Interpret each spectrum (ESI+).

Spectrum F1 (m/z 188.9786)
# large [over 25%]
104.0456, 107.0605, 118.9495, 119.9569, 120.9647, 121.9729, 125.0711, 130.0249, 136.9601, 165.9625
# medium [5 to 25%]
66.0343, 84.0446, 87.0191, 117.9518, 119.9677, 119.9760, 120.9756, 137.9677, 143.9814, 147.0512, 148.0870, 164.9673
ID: Reads as inorganic or metal-containing ion. A better scan would help confirm this. (p = 0.78). tR 6.1 min.

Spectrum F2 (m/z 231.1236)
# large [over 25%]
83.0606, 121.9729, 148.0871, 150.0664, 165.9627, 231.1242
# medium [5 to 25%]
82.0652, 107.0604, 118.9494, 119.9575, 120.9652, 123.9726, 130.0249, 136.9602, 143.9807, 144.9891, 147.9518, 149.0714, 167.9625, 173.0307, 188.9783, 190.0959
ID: Composition C12H15N4O+; not identified further. A better scan would help confirm this. tR 6.1 min.

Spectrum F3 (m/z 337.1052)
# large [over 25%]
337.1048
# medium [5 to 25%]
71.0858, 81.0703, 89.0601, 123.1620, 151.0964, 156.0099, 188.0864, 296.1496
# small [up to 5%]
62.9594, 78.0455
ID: Best ion formula, uncertain: C18H18NaO5+. A better scan would help confirm this. tR 6.1 min.

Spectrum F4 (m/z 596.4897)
# large [over 25%]
151.1120 [C10H15O+], 167.1068 [C10H15O2+], 195.1017 [C11H15O3+], 295.1900 [C17H27O4+]
# medium [5 to 25%]
59.0497 [C3H7O+], 95.0857 [C7H11+], 121.1013 [C9H13+], 125.0960 [C8H13O+], 139.1125 [C9H15O+], 145.1014 [C11H13+], 149.0962 [C10H13O+], 153.0911 [C9H13O2+], 169.0853 [C9H13O3+], 177.0902 [C11H13O2+], 183.1014 [C10H15O3+], 213.1124 [C11H17O4+], 259.1700 [C17H23O2+], 277.1797 [C17H25O3+], 282.2796 [C18H36NO+], 423.1782, 565.5738, 587.8189
ID: Best ion formula, uncertain: C35H66NO6+. A better scan would help confirm this. (p = 0.88). tR 6.1 min.

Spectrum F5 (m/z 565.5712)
# large [over 25%]
59.0497 [C3H7O+], 281.2951 [C18H37N2+], 282.2784 [C18H36NO+], 299.3045 [C18H39N2O+], 309.3255 [C20H41N2+], 310.3092 [C20H40NO+]
# medium [5 to 25%]
57.0342 [C3H5O+], 115.0755 [C6H11O2+], 117.0912 [C6H13O2+], 283.2831, 311.3133, 327.3366 [C20H43N2O+], 565.5646 [precursor]
ID: [M+H]+ of C36H72N2O2; probably N-[2-(hexadecanoylamino)ethyl]octadecanamide, CCCCCCCCCCCCCCCCCC(=O)NCCNC(=O)CCCCCCCCCCCCCCC or a near isomer. Likely class: Fatty Acyls. (p = 0.78). tR 6.2 min.
Candidates for C36H72N2O2 [M+H]+, with the chance of each: N-[2-(hexadecanoylamino)ethyl]octadecanamide, CCCCCCCCCCCCCCCCCC(=O)NCCNC(=O)CCCCCCCCCCCCCCC: 0.78; none of these: 0.22

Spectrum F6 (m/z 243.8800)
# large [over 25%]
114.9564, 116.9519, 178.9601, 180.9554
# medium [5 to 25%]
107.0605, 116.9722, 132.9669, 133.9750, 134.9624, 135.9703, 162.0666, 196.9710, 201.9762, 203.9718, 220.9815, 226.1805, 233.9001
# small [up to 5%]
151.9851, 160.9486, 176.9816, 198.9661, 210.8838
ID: Reads as inorganic or metal-containing ion. (p = 0.80). tR 6.2 min.

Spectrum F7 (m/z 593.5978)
# large [over 25%]
309.3251 [C20H41N2+], 310.3091 [C20H40NO+]
# medium [5 to 25%]
57.0704 [C4H9+], 133.0859, 311.3141, 327.3356 [C20H43N2O+], 452.4965
# small [up to 5%]
59.0497 [C3H7O+], 89.0602, 245.2731
ID: [M+H]+ of C38H76N2O2; probably CCCCCCCCCCCCCCCCCC(=O)NCCNC(=O)CCCCCCCCCCCCCCCCC or a near isomer. Likely class: Fatty Acyls. (p = 0.74). tR 6.2 min.
Candidates for C38H76N2O2 [M+H]+, with the chance of each: CCCCCCCCCCCCCCCCCC(=O)NCCNC(=O)CCCCCCCCCCCCCCCCC: 0.74; none of these: 0.26

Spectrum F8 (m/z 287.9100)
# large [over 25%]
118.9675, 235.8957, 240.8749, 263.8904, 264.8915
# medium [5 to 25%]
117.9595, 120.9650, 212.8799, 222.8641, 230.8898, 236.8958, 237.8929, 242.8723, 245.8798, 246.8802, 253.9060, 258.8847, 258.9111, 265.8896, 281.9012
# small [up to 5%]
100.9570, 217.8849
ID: Reads as inorganic or metal-containing ion. (p = 0.80). tR 6.2 min.

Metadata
Species: Homo sapiens
Acquired on: Q Exactive
Study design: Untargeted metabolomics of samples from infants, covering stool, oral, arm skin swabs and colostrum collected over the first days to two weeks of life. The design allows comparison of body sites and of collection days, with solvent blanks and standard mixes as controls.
Time: day 4
Material: oral cavity swab
Extract: ethanol-water (9:1)
Method: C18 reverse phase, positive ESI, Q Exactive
